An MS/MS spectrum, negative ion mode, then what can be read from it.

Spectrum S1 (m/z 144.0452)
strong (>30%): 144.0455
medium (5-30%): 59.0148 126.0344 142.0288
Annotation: Ion C9H6NO-, likely [M-H]- of C9H7NO; structure open. Estimated probability 0.90.
Candidates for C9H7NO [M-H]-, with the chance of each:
Indole-3-carboxaldehyde, O=Cc1c[nH]c2ccccc12 (36%)
3-phenyliminoprop-1-en-1-one, O=C=CC=Nc1ccccc1 (3%)
not listed (61%)
